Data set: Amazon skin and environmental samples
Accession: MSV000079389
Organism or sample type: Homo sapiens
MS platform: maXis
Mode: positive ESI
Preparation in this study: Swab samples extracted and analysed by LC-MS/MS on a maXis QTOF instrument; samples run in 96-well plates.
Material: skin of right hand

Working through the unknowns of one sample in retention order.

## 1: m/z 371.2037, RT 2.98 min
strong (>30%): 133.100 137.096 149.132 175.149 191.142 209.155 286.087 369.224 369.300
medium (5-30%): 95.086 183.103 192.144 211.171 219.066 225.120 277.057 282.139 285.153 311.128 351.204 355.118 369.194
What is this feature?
Small ions: 149.132 C11H17+, 95.086 C7H11+. No formula scored well. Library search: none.

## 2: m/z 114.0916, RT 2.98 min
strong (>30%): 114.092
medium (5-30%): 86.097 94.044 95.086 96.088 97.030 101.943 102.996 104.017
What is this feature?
Mass differences fit CO to 86.097. Likely formula C6H11NO ([M+H]+, ion C6H12NO+).

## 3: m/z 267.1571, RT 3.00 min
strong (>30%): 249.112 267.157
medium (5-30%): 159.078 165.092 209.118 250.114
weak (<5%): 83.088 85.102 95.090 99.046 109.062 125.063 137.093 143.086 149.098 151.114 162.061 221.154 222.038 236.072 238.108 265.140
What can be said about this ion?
Ion formula C13H24NaO4+; adduct and structure open. This scan alone may not settle the call.

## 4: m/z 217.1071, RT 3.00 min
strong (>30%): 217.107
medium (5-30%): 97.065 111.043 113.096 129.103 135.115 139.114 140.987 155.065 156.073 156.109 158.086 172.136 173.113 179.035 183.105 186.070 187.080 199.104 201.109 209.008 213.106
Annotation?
Small ions: 97.065 C6H9O+. No formula scored well. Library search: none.

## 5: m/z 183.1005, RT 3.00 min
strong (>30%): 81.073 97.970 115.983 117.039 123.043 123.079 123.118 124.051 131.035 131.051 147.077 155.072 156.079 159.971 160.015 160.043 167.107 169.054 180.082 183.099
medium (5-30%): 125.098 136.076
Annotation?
Mass differences fit C2H4O2 to 123.079. Ion formula C10H15O3+; adduct and structure open. This scan alone may not settle the call. Much of the strong signal is not assigned to this ion.

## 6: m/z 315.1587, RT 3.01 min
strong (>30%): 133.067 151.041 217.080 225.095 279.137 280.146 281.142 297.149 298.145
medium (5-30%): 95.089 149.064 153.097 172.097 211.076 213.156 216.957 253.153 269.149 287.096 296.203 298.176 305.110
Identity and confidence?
Mass differences fit H2O to 297.149, 2 H2O to 279.137. Fragments: 297.149 C19H21O3+, 279.137 C19H19O2+, 211.076 C14H11O2+. Best ion formula, uncertain: C19H23O4+. Much of the strong signal is not assigned to this ion.

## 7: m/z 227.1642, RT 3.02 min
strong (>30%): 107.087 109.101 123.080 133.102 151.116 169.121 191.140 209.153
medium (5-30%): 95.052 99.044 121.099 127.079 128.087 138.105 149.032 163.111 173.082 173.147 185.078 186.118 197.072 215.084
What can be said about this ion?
Mass differences fit H2O to 209.153. Assigned ions: 209.153 C13H21O2+, 133.102 C10H13+. Ion formula C13H23O3+; adduct and structure open. Much of the strong signal is not assigned to this ion.

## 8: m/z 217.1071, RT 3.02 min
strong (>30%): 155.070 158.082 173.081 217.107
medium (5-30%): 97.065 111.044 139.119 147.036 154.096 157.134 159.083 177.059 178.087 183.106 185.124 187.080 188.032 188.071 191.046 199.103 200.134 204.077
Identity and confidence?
Best ion formula, uncertain: C10H17O5+. This scan alone may not settle the call. Much of the strong signal is not assigned to this ion.

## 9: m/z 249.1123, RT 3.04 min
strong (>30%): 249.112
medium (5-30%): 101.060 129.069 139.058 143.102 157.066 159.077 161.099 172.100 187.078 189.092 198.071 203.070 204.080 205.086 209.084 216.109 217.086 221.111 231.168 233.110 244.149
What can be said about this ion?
Mass differences fit CH4O to 217.086, C2H6O to 203.070, C2H4O2 to 189.092. Main product ions: 205.086 C12H13O3+, 203.070 C12H11O3+, 129.069 C10H9+. Ion formula C14H17O4+; adduct and structure open.

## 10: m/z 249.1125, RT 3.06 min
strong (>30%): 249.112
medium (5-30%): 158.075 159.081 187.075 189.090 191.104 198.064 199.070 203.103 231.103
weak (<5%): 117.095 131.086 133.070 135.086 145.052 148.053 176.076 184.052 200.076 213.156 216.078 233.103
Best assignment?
Mass differences fit C2H4O2 to 189.090. Ion formula C14H17O4+; adduct and structure open.

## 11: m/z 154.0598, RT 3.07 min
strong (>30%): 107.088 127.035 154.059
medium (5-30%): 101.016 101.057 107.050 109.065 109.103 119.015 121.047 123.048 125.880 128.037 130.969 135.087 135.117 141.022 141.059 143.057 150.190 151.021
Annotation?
No formula scored well. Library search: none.

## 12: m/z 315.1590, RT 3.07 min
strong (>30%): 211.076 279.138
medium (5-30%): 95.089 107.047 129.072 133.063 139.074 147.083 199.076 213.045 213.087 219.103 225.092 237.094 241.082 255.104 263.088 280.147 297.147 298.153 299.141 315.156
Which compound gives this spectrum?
Mass differences fit H2O to 297.147, 2 H2O to 279.138. Assigned ions: 279.138 C19H19O2+, 211.076 C14H11O2+. Tentatively Oc1ccc2cc1Oc1ccc(cc1)CCC(O)CC(O)CC2 or a related isomer (C19H22O4, [M+H]+).
Structure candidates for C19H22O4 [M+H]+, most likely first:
- Oc1ccc2cc1Oc1ccc(cc1)CCC(O)CC(O)CC2: 0.32
- Oc1ccc2cc1Oc1ccc(cc1)CCCCC(O)C(O)C2 (in silico): 0.04
- Oc1ccc2cc1Oc1ccc(cc1)C(O)CCCC(O)CC2: 0.04
- Oc1ccc2cc1Oc1ccc(cc1)C(O)CC(O)CCCC2: 0.03
- something else: 0.57

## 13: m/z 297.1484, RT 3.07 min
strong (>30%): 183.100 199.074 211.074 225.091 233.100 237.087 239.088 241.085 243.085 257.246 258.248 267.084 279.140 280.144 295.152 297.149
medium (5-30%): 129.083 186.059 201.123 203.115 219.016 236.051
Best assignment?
Mass differences fit C4H8 to 241.085. Best ion formula, uncertain: C19H21O3+. Much of the strong signal is not assigned to this ion.

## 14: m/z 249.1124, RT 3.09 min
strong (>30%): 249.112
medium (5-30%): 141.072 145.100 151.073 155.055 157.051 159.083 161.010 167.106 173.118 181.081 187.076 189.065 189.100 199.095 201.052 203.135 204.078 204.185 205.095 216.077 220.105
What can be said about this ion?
Fragments: 187.076 C12H11O2+, 167.106 C10H15O2+. Ion formula C14H17O4+; adduct and structure open.

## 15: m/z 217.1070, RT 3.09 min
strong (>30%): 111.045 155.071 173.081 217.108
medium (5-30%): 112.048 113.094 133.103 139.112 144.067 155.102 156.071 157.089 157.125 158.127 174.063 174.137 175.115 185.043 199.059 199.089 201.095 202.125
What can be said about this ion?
Main product ions: 173.081 C8H13O4+, 155.071 C8H11O3+. Best ion formula, uncertain: C10H17O5+.

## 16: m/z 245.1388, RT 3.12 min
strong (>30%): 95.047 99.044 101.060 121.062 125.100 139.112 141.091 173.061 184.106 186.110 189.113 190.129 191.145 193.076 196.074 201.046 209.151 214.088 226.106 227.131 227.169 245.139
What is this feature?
Best ion formula, uncertain: C12H21O5+. This scan alone may not settle the call. Much of the strong signal is not assigned to this ion.

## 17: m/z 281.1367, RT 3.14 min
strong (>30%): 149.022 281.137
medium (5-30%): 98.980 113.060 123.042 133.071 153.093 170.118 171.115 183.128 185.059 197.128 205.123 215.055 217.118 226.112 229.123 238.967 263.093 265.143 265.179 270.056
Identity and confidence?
Best ion formula, uncertain: C15H21O5+. This scan alone may not settle the call.

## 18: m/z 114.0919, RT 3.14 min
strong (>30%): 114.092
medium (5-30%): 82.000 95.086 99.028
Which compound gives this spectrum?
Best ion formula, uncertain: C6H12NO+.

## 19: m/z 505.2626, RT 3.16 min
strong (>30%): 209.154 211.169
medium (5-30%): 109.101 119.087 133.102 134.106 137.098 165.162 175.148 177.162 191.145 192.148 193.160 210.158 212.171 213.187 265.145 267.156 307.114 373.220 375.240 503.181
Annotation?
Mass differences fit C5H8O4 to 373.220. Main product ions: 211.169 C13H23O2+, 209.154 C13H21O2+, 133.102 C10H13+. Likely formula C24H40O11 ([M+H]+, ion C24H41O11+).

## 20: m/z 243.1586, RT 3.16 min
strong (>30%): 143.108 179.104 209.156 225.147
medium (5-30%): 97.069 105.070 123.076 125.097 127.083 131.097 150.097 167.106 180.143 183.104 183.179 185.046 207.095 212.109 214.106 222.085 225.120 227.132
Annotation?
Mass differences fit H2O to 225.147. Main product ions: 225.147 C13H21O3+, 143.108 C8H15O2+. Best ion formula, uncertain: C13H23O4+. Much of the strong signal is not assigned to this ion.

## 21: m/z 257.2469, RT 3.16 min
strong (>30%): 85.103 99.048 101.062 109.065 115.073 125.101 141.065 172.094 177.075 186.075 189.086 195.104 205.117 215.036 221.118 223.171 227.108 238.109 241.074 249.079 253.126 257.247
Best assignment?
Best ion formula, uncertain: C16H33O2+. This scan alone may not settle the call. Much of the strong signal is not assigned to this ion.

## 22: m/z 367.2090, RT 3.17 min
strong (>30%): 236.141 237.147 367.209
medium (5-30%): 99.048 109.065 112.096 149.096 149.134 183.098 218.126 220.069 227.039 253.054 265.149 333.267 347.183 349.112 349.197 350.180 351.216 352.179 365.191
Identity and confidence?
Mass differences fit H2O to 349.197. Best ion formula, uncertain: C18H32NaO6+. The call may need more than this one scan.
